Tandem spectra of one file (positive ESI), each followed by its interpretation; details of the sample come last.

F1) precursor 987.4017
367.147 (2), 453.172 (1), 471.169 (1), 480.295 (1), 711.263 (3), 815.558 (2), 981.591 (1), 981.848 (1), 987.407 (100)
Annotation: Likely formula C44H68O23 ([M+Na]+, ion C44H68NaO23+). Likely class: Carboxylic acids and derivatives. This scan alone may not settle the call. RT = 2.3 min.
Possible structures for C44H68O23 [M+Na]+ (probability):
CC(O)CC(=O)OC(C)CC(=O)OC(C)CC(=O)OC(C)CC(=O)OC(C)CC(=O)OC(C)CC(=O)OC(C)CC(=O)OC(C)CC(=O)OC(C)CC(=O)OC(C)CC(=O)OC(C)CC(=O)O (in silico), p=0.18
none of these, p=0.82

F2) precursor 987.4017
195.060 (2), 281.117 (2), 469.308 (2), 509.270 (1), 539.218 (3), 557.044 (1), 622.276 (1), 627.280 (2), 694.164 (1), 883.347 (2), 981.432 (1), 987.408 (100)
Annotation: Likely formula C44H68O23 ([M+Na]+, ion C44H68NaO23+). Likely class: Carboxylic acids and derivatives. This scan alone may not settle the call. RT = 2.3 min.
Possible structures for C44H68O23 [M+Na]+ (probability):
CC(O)CC(=O)OC(C)CC(=O)OC(C)CC(=O)OC(C)CC(=O)OC(C)CC(=O)OC(C)CC(=O)OC(C)CC(=O)OC(C)CC(=O)OC(C)CC(=O)OC(C)CC(=O)OC(C)CC(=O)O (in silico), p=0.18
none of these, p=0.82

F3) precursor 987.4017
196.070 (3), 281.092 (9), 299.125 (2), 327.102 (6), 367.123 (4), 367.152 (3), 368.111 (4), 385.141 (3), 387.342 (1, C23H47O4+), 453.171 (6), 524.260 (2), 539.197 (8), 539.218 (4), 540.206 (2), 541.195 (1), 606.992 (1), 625.245 (7), 626.252 (6), 643.244 (4), 643.290 (1), 644.274 (2), 709.317 (2), 711.281 (2), 712.272 (2), 797.330 (4), 815.350 (3), 816.309 (3), 883.344 (2), 883.394 (4), 884.355 (1), 901.357 (5, C40H62NaO21+), 902.368 (3), 984.196 (1), 987.403 (100, C44H68NaO23+ precursor)
Annotation: Likely formula C44H68O23 ([M+Na]+, ion C44H68NaO23+). This scan alone may not settle the call. RT = 2.3 min.
Possible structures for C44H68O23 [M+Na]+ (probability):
CC(O)CC(=O)OC(C)CC(=O)OC(C)CC(=O)OC(C)CC(=O)OC(C)CC(=O)OC(C)CC(=O)OC(C)CC(=O)OC(C)CC(=O)OC(C)CC(=O)OC(C)CC(=O)OC(C)CC(=O)O (in silico), p=0.18
none of these, p=0.82

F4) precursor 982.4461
69.031 (6), 155.068 (16), 173.083 (5), 241.114 (8), 259.110 (4, C19H15O+), 327.135 (8, C23H19O2+), 345.142 (5), 363.165 (3, C16H27O9+), 431.179 (5, C34H23+), 503.280 (6), 505.250 (3), 517.221 (6, C31H33O7+), 517.257 (1), 518.223 (3, C23H36NO12+), 536.235 (1), 603.249 (2, C24H43O17+), 621.252 (1, C24H45O18+), 644.264 (3), 689.294 (2), 689.330 (2, C33H53O15+), 965.444 (4), 969.412 (4), 977.742 (3), 982.451 (100, C44H72NO23+ precursor)
Annotation: Tentative composition C44H72NO23+. This scan alone may not settle the call. RT = 2.3 min

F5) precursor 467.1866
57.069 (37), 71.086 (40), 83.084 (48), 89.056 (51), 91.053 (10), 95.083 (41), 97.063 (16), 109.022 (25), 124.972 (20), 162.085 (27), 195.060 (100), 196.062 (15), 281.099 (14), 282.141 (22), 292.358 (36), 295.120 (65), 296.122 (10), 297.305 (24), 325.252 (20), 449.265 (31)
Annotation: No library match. No formula scored well. Fragments with one fitting formula: 83.084 C6H11+, 71.086 C5H11+, 57.069 C4H9+. RT = 2.3 min

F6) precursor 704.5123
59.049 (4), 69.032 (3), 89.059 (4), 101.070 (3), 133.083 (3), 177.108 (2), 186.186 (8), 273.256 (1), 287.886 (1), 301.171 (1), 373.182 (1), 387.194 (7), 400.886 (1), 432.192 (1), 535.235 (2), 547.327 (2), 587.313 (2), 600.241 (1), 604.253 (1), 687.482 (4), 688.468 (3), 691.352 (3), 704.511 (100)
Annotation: Tentative composition C34H74NO13+. This scan alone may not settle the call. RT = 2.3 min

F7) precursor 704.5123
57.072 (12), 61.025 (11), 69.032 (77, C4H5O+), 71.085 (24, C5H11+), 74.069 (12), 85.099 (50), 86.102 (7), 87.046 (5), 89.060 (100, C4H9O2+), 98.103 (6), 102.132 (8), 111.046 (7), 117.099 (5), 133.088 (26), 140.958 (11), 141.165 (11), 142.162 (16), 173.073 (15), 176.101 (4), 213.068 (5, C17H9+), 230.223 (3), 259.110 (4, C19H15O+), 317.025 (4), 333.047 (4), 594.298 (5), 647.400 (5)
Annotation: Tentative composition C34H74NO13+. RT = 2.3 min

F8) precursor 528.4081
57.070 (7, C4H9+), 71.083 (6), 83.045 (3), 83.083 (3), 89.063 (14), 133.086 (17, C6H13O3+), 177.116 (9), 221.146 (4), 229.214 (6, C14H29O2+), 230.215 (2), 265.161 (2, C12H25O6+), 273.235 (9), 311.299 (2), 354.225 (1), 371.223 (9, C16H35O9+), 401.267 (2), 424.321 (2, C21H46NO7+), 467.348 (3), 487.232 (4), 511.386 (44, C26H55O9+), 511.920 (1), 512.386 (21), 513.371 (11), 528.412 (100, C26H58NO9+ precursor)
Annotation: Tentatively CCCCCCCCCCOCCOCCOCCOCCOCCOCCOCCOCCO or a related isomer (C26H54O9, [M+NH4]+). This scan alone may not settle the call. RT = 2.4 min.
Possible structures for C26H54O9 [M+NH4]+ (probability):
CCCCCCCCCCOCCOCCOCCOCCOCCOCCOCCOCCO, p=0.60
none of these, p=0.40

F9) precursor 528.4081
57.070 (55, C4H9+), 71.084 (56, C5H11+), 73.064 (12, C4H9O+), 85.102 (29, C6H13+), 86.105 (37), 87.041 (6), 89.060 (100, C4H9O2+), 90.059 (5), 102.056 (9), 103.077 (4), 133.086 (6, C6H13O3+), 145.991 (9), 199.059 (4, C9H11O5+), 221.112 (6), 415.296 (4), 483.281 (5)
Annotation: Tentatively CCCCCCCCCCOCCOCCOCCOCCOCCOCCOCCOCCO or a related isomer (C26H54O9, [M+NH4]+). Likely class: Organooxygen compounds. RT = 2.4 min.
Possible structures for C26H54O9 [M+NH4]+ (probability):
CCCCCCCCCCOCCOCCOCCOCCOCCOCCOCCOCCO, p=0.59
none of these, p=0.41

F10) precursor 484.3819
57.068 (2), 58.070 (3), 71.084 (4, C5H11+), 85.102 (2), 89.060 (15, C4H9O2+), 117.087 (4), 133.087 (7, C6H13O3+), 177.107 (5), 211.159 (2), 221.138 (4, C10H21O5+), 229.217 (5, C14H29O2+), 230.220 (2), 247.231 (1), 273.240 (6), 274.246 (2), 317.262 (2), 327.201 (5, C14H31O8+), 379.304 (2), 423.336 (2), 429.029 (2), 467.360 (58, C24H51O8+), 468.361 (18), 469.357 (5), 484.384 (100, C24H54NO8+ precursor)
Annotation: Tentatively CCCCCCCCCCOCCOCCOCCOCCOCCOCCOCCO or a related isomer (C24H50O8, [M+NH4]+). Likely class: Organooxygen compounds. RT = 2.4 min.
Possible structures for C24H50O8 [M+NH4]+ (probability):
CCCCCCCCCCOCCOCCOCCOCCOCCOCCOCCO, p=0.57
CC(C)CCCCCCCOCCOCCOCCOCCOCCOCCOCCO, p=0.06
none of these, p=0.37

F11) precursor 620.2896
69.036 (6), 155.067 (45), 155.110 (2), 173.077 (12), 241.102 (22, C19H13+), 241.819 (6), 244.959 (2), 299.254 (8, C18H35O3+), 327.135 (13, C23H19O2+), 327.196 (20, C21H27O3+), 345.172 (9, C13H29O10+), 347.155 (5, C12H27O11+), 364.155 (4), 426.264 (9, C26H36NO4+), 501.228 (2, C24H37O11+), 517.213 (12), 536.212 (2, C26H34NO11+), 603.251 (14), 604.194 (4), 604.265 (28), 605.290 (1), 617.044 (1), 620.293 (100, C28H46NO14+ precursor)
Annotation: Tentative composition C28H46NO14+. This scan alone may not settle the call. RT = 2.4 min

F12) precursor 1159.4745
195.058 (1), 471.168 (1), 729.294 (1), 798.096 (1), 1073.470 (1, C49H78NaO24+), 1159.488 (100, C52H80NaO27+ precursor)
Annotation: Likely formula C52H80O27 ([M+Na]+, ion C52H80NaO27+). This scan alone may not settle the call. RT = 2.4 min.
Possible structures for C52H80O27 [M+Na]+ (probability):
CC(O)CC(=O)OC(C)CC(=O)OC(C)CC(=O)OC(C)CC(=O)OC(C)CC(=O)OC(C)CC(=O)OC(C)CC(=O)OC(C)CC(=O)OC(C)CC(=O)OC(C)CC(=O)OC(C)CC(=O)OC(C)CC(=O)OC(C)CC(=O)O (in silico), p=0.13
none of these, p=0.87

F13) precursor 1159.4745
71.041 (2), 155.071 (2, C8H11O3+), 367.148 (1), 368.138 (2), 557.227 (1), 625.264 (1), 643.264 (2), 663.877 (1), 665.131 (2), 883.349 (1), 1157.788 (1), 1159.484 (100, C52H80NaO27+ precursor)
Annotation: Likely formula C52H80O27 ([M+Na]+, ion C52H80NaO27+). This scan alone may not settle the call. RT = 2.4 min.
Possible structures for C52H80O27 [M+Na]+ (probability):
CC(O)CC(=O)OC(C)CC(=O)OC(C)CC(=O)OC(C)CC(=O)OC(C)CC(=O)OC(C)CC(=O)OC(C)CC(=O)OC(C)CC(=O)OC(C)CC(=O)OC(C)CC(=O)OC(C)CC(=O)OC(C)CC(=O)OC(C)CC(=O)O (in silico), p=0.13
none of these, p=0.87

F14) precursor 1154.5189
69.034 (4, C4H5O+), 155.072 (4), 241.101 (2, C19H13+), 259.105 (1), 327.144 (2, C16H23O7+), 345.155 (2, C16H25O8+), 431.188 (1), 517.223 (6), 603.250 (5), 605.248 (2), 689.277 (1, C28H49O19+), 689.326 (1, C29H53O18+), 691.302 (1, C28H51O19+), 775.324 (1, C32H55O21+), 776.328 (1, C35H54NO18+), 863.422 (1), 892.031 (2), 1034.419 (1, C43H72NO27+), 1051.453 (2, C48H75O25+), 1138.107 (1), 1151.667 (1), 1154.526 (100, C52H84NO27+ precursor)
Annotation: Tentative composition C52H84NO27+. This ion alone may not settle the call. RT = 2.4 min

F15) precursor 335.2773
57.069 (41, C4H9+), 69.068 (10, C5H9+), 71.083 (16), 72.086 (9), 74.063 (8), 85.100 (36, C6H13+), 89.059 (100), 97.098 (7), 109.102 (2), 133.085 (16), 151.097 (4), 162.017 (3), 277.014 (10)
Annotation: Tentatively 2-[2-[2-(2-decoxyethoxy)ethoxy]ethoxy]ethanol, CCCCCCCCCCOCCOCCOCCOCCO or a related isomer (C18H38O5, [M+H]+). Likely class: Organooxygen compounds. RT = 2.4 min.
Possible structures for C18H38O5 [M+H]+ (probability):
2-[2-[2-(2-decoxyethoxy)ethoxy]ethoxy]ethanol, CCCCCCCCCCOCCOCCOCCOCCO, p=0.67
none of these, p=0.33

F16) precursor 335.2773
55.052 (11), 57.068 (100, C4H9+), 71.085 (17, C5H11+), 72.086 (16), 85.100 (14, C6H13+), 89.058 (12), 95.083 (13), 179.032 (4)
Annotation: Tentative composition C18H39O5+. RT = 2.4 min.
Possible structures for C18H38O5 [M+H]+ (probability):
2-[2-[2-(2-decoxyethoxy)ethoxy]ethoxy]ethanol, CCCCCCCCCCOCCOCCOCCOCCO, p=0.25
2-[2-[2-[2-(8-methylnonoxy)ethoxy]ethoxy]ethoxy]ethanol, CC(C)CCCCCCCOCCOCCOCCOCCO, p=0.04
2-[2-[2-[2-(3-methylnonoxy)ethoxy]ethoxy]ethoxy]ethanol, CCCCCCC(C)CCOCCOCCOCCOCCO, p=0.03
none of these, p=0.68

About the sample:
Sample origin: Antarctic bacteria
MS platform: Agilent QTOF
Treatment: sodium nitroprusside (SNP)
Dataset: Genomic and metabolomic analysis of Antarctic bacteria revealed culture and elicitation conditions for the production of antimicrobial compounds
Tags: Metabolome, Antarctic, Bacteria
